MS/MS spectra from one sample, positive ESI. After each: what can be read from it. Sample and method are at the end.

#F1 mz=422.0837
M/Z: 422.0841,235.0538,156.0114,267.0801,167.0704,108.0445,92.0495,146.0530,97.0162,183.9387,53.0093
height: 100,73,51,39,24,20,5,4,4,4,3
ann: C18H20N3O5S2+ (precursor),C11H11N2O2S+,C6H6NO2S+,C12H15N2O3S+,C9H11O3+,C6H6NO+,C6H6N+,-,-,-,-
Call: Likely formula C18H19N3O5S2 ([M+H]+, ion C18H20N3O5S2+). Likely class: Benzene and substituted derivatives. Eluted at 14.3 min.

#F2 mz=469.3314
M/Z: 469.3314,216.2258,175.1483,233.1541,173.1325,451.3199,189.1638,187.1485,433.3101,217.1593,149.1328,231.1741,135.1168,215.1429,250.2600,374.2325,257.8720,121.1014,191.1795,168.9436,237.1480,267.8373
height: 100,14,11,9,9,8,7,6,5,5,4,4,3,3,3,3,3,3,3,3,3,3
ann: C30H45O4+ (precursor),-,C13H19+,C15H21O2+,C13H17+,C30H43O3+ (loss of H2O),C14H21+,C14H19+,C30H41O2+ (loss of 2 H2O),C15H21O+,C11H17+,C16H23O+,C10H15+,C15H19O+,-,-,-,C9H13+,C14H23+,-,C14H21O3+,-
Call: Ion formula C30H45O4+; adduct and structure open. Eluted at 15.6 min.

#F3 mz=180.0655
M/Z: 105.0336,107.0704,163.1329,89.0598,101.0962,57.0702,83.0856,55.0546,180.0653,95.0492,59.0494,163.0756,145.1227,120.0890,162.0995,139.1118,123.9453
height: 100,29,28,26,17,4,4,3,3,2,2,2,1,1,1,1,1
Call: Ion formula C9H10NO3+; adduct and structure open. Eluted at 15.2 min.

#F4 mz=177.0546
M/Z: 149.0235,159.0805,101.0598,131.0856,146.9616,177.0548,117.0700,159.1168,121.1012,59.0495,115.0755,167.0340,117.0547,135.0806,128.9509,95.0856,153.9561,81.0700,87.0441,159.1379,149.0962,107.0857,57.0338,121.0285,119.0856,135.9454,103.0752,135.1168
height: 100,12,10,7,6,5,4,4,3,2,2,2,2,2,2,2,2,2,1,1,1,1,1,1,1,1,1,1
ann: C8H5O3+ (loss of C2H4),-,-,-,-,C10H9O3+ (precursor),-,-,-,-,-,-,-,-,-,-,-,-,-,-,-,-,-,-,-,-,-,-
Call: [M+H-H2O]+ of C10H10O4; a weak lead is Monoethyl phthalate, CCOC(=O)c1ccccc1C(=O)O or something close to it. Eluted at 14.4 min.
Candidates for C10H10O4 [M+H-H2O]+, with the chance of each: Monoethyl phthalate, CCOC(=O)c1ccccc1C(=O)O: 0.27 | not listed: 0.73

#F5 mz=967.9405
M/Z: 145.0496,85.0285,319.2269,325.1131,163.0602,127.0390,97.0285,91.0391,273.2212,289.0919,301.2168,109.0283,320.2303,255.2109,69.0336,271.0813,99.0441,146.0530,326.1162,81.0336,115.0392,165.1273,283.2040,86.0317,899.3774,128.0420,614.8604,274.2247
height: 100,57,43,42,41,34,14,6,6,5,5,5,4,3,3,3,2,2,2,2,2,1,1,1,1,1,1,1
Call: Fragments with one fitting formula: 163.0602 C6H11O5+, 145.0496 C6H9O4+, 127.0390 C6H7O3+, 97.0285 C5H5O2+, 91.0391 C3H7O3+, 85.0285 C4H5O2+. Often a marker: 163.0602 (hexose oxonium); isomers are possible. Eluted at 14.6 min.

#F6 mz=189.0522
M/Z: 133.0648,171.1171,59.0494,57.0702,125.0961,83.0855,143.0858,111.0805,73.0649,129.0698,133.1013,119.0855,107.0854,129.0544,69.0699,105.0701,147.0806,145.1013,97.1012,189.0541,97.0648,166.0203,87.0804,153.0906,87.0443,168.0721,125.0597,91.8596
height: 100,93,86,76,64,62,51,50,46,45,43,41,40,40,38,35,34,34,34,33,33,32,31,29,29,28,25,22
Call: Fragments with one fitting formula: 125.0597 C7H9O2+, 105.0701 C8H9+, 97.0648 C6H9O+, 87.0443 C4H7O2+, 69.0699 C5H9+, 59.0494 C3H7O+. Eluted at 13.7 min.

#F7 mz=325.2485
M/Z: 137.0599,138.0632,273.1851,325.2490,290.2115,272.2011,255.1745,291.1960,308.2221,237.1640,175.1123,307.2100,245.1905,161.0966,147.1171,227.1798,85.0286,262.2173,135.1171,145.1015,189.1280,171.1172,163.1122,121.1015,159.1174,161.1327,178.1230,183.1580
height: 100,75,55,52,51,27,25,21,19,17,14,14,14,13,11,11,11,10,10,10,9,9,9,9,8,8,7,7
ann: C8H9O2+,-,-,C18H33N2O3+ (precursor),C18H28NO2+ (loss of H2O + NH3),C18H26NO+ (loss of 2 H2O + NH3),-,-,C18H30NO3+ (loss of NH3),-,C12H15O+,-,C17H25O+ (loss of CH8N2O2),C11H13O+,C11H15+,C17H23+ (loss of CH10N2O3),C4H5O2+,C17H28NO+ (loss of CH5NO2),C10H15+,C11H13+,-,C13H15+,C11H15O+,C9H13+,C12H15+,C12H17+,C11H16NO+,-
Call: Ion formula probably C18H33N2O3+. This spectrum alone may not be enough to confirm it. Eluted at 15.0 min.

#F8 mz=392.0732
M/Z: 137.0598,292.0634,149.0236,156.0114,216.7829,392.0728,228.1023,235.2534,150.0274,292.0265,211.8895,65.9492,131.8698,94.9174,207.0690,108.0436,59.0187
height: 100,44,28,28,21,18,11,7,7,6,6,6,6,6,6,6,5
ann: C8H9O2+,C14H14NO4S+,C8H5O3+,C6H6NO2S+,-,C17H18N3O4S2+ (precursor),C14H14NO2+,-,-,-,-,-,-,-,-,C6H6NO+,-
Call: [M+H]+ of C17H17N3O4S2; a weak lead is COc1cccc(CNc2ccc(S(=O)(=O)Nc3nccs3)cc2)c1O or something close to it. Likely class: Benzene and substituted derivatives. Eluted at 14.4 min.
Candidates for C17H17N3O4S2 [M+H]+, with the chance of each: COc1cccc(CNc2ccc(S(=O)(=O)Nc3nccs3)cc2)c1O: 0.26 | COc1cc(CNc2ccc(S(=O)(=O)Nc3nccs3)cc2)ccc1O (in silico): 0.07 | not listed: 0.67

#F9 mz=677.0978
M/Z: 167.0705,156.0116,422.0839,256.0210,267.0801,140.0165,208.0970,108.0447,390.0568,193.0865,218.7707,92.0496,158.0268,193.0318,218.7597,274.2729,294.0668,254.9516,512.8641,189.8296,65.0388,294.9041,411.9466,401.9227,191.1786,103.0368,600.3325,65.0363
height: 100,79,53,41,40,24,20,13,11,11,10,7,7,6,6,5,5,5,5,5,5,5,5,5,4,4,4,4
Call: Fragments with one fitting formula: 167.0705 C9H11O3+, 108.0447 C6H6NO+, 92.0496 C6H6N+. Eluted at 14.2 min.

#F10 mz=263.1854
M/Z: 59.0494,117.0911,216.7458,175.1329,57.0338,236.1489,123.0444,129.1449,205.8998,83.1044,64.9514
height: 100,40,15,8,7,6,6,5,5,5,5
ann: C3H7O+,C6H13O2+,-,C9H19O3+ (loss of C4H8O2),C3H5O+,-,C7H7O2+,-,-,-,-
Call: Ion formula probably C13H27O5+. Eluted at 14.8 min.

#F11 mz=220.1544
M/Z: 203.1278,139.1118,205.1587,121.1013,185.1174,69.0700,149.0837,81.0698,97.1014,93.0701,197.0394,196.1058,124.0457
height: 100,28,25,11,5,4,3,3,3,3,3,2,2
ann: C10H19O4+ (loss of NH3),C9H15O+ (loss of CH7NO3),-,C9H13+ (loss of CH9NO4),C10H17O3+ (loss of H2O + NH3),C5H9+,-,-,-,-,-,-,-
Call: Tentatively Sebacic acid, O=C(O)CCCCCCCCC(=O)O (C10H18O4, [M+NH4]+). Eluted at 14.3 min.
Candidates for C10H18O4 [M+NH4]+, with the chance of each: Sebacic acid, O=C(O)CCCCCCCCC(=O)O: 0.51 | not listed: 0.49

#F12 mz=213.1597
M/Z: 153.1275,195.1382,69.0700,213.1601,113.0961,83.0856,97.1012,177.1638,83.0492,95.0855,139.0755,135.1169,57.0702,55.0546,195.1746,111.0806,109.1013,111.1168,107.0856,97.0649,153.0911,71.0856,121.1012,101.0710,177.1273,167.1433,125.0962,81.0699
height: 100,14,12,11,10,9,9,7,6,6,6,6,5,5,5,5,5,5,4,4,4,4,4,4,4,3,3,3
ann: C10H17O+ (loss of CH4N2O),-,C5H9+,C11H21N2O2+ (precursor),C7H13O+,C6H11+,C7H13+,-,C5H7O+,C7H11+,C8H11O2+ (loss of C3H10N2),C10H15+ (loss of CH6N2O2),C4H9+,C4H7+,-,C7H11O+,C8H13+,C8H15+,C8H11+,-,-,-,-,-,-,-,-,-
Call: Likely formula C11H20N2O2 ([M+H]+, ion C11H21N2O2+). Eluted at 13.8 min.

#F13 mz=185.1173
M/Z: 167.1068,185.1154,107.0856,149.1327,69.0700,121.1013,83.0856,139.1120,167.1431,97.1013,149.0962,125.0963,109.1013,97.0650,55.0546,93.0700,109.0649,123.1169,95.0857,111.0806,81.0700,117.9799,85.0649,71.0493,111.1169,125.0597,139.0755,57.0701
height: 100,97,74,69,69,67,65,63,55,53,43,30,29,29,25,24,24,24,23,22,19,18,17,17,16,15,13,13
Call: Losses from the precursor: H2O to 167.1068, 2 H2O to 149.0962, CH2O2 to 139.1120, CH2O2 + H2O to 121.1013. Fragments with one fitting formula: 167.1068 C10H15O2+, 139.1120 C9H15O+, 139.0755 C8H11O2+, 125.0963 C8H13O+, 125.0597 C7H9O2+, 123.1169 C9H15+, 121.1013 C9H13+, 111.1169 C8H15+, 111.0806 C7H11O+, 109.1013 C8H13+, 109.0649 C7H9O+, 107.0856 C8H11+, 97.1013 C7H13+, 97.0650 C6H9O+, 95.0857 C7H11+, 93.0700 C7H9+, 85.0649 C5H9O+, 83.0856 C6H11+, 81.0700 C6H9+, 71.0493 C4H7O+, 69.0700 C5H9+, 57.0701 C4H9+, 55.0546 C4H7+. Eluted at 15.1 min.

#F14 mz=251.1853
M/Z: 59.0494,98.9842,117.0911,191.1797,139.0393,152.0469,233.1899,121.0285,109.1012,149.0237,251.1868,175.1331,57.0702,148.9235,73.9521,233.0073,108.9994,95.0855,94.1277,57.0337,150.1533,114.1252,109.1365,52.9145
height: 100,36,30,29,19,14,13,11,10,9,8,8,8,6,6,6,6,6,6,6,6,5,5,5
ann: C3H7O+,-,C6H13O2+,-,-,-,-,-,C8H13+,-,C12H27O5+ (precursor),C9H19O3+ (loss of C3H8O2),C4H9+,-,-,-,-,C7H11+,-,C3H5O+,-,-,-,-
Call: [M+H]+ of C12H26O5; a weak lead is Tetrapropylene glycol, CC(O)COC(C)COC(C)COC(C)CO or something close to it. Likely class: Organooxygen compounds. Eluted at 14.4 min.
Candidates for C12H26O5 [M+H]+, with the chance of each: Tetrapropylene glycol, CC(O)COC(C)COC(C)COC(C)CO: 0.30 | CC(O)COC(C)COCC(C)OCC(C)O: 0.08 | CC(O)COCC(C)OC(C)COCC(C)O: 0.03 | not listed: 0.59

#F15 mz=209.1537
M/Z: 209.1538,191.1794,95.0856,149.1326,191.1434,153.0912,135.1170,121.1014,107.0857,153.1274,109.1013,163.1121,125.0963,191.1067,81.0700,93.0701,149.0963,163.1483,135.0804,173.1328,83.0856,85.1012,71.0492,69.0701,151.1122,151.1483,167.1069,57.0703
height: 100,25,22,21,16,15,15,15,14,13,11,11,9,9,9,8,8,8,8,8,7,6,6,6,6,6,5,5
ann: C13H21O2+ (precursor),-,C7H11+,C11H17+ (loss of C2H4O2),C13H19O+ (loss of H2O),C9H13O2+ (loss of C4H8),C10H15+ (loss of C3H6O2),C9H13+ (loss of C4H8O2),C8H11+,C10H17O+ (loss of C3H4O),C8H13+,C11H15O+ (loss of C2H6O),C8H13O+ (loss of C5H8O),-,C6H9+,C7H9+,C10H13O+ (loss of C3H8O),C12H19+ (loss of CH2O2),C9H11O+ (loss of C4H10O),C13H17+ (loss of 2 H2O),C6H11+,C6H13+,C4H7O+,C5H9+,C10H15O+ (loss of C3H6O),C11H19+ (loss of C2H2O2),C10H15O2+ (loss of C3H6),C4H9+
Call: Ion formula C13H21O2+; adduct and structure open. Eluted at 14.3 min.

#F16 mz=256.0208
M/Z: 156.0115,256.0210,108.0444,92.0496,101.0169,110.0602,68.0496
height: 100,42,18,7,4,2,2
ann: C6H6NO2S+,C9H10N3O2S2+ (precursor),C6H6NO+,C6H6N+,C3H5N2S+,-,-
Call: Tentatively Sulfathiazole, Nc1ccc(S(=O)(=O)Nc2nccs2)cc1 (C9H9N3O2S2, [M+H]+). Likely class: Benzene and substituted derivatives. Eluted at 14.6 min.
Candidates for C9H9N3O2S2 [M+H]+, with the chance of each: Sulfathiazole, Nc1ccc(S(=O)(=O)Nc2nccs2)cc1: 0.68 | not listed: 0.32

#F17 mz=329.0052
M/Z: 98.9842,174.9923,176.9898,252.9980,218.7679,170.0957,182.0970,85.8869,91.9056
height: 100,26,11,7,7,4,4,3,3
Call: Ion formula probably C9H19Cl3O4P+. Likely class: Organic phosphoric acids and derivatives. The selected precursor is its M+2 isotope peak. Eluted at 15.5 min.

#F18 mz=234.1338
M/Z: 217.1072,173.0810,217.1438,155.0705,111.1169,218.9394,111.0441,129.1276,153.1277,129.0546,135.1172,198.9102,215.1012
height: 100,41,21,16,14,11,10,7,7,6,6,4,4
ann: C10H17O5+ (loss of NH3),C8H13O4+ (loss of C2H7NO),-,C8H11O3+ (loss of C2H9NO2),C8H15+,-,C6H7O2+,C8H17O+,-,C6H9O3+,-,-,-
Call: [M+NH4]+ of C10H16O5; probably Lactone G (AA-DEG), O=C1CCCCC(=O)OCCOCCO1 or a near isomer. Eluted at 15.3 min.
Candidates for C10H16O5 [M+NH4]+, with the chance of each: Lactone G (AA-DEG), O=C1CCCCC(=O)OCCOCCO1: 0.43 | not listed: 0.57

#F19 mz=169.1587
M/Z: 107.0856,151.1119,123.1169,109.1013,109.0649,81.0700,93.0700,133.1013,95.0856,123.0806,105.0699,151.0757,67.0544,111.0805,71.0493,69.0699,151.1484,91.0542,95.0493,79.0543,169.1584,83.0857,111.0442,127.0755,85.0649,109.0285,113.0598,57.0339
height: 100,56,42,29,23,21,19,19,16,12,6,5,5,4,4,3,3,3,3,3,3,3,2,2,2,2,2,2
ann: C8H11+ (loss of C3H10O),-,C9H15+ (loss of C2H6O),C8H13+ (loss of C3H8O),-,C6H9+ (loss of C5H12O),-,-,C7H11+ (loss of C4H10O),-,-,-,C5H7+,C7H11O+ (loss of C4H10),-,-,-,-,-,-,C11H21O+ (precursor),-,-,-,-,-,-,-
Call: Likely formula C11H20O ([M+H]+, ion C11H21O+). Eluted at 15.5 min.
Candidates for C11H20O [M+H]+, with the chance of each: 4,8-Dimethylnona-3,7-dien-2-ol, CC(C)=CCCC(C)=CC(C)O: 0.05 | 5,7-dimethylnon-5-en-2-one, CCC(C)C=C(C)CCC(C)=O: 0.05 | 6,8-dimethylnon-5-en-2-one, CC(=O)CCC=C(C)CC(C)C: 0.05 | 5-methyldec-5-en-2-one, CCCCC=C(C)CCC(C)=O: 0.05 | not listed: 0.80

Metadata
Run type: pooled QC
Method: laboratory 24
Study: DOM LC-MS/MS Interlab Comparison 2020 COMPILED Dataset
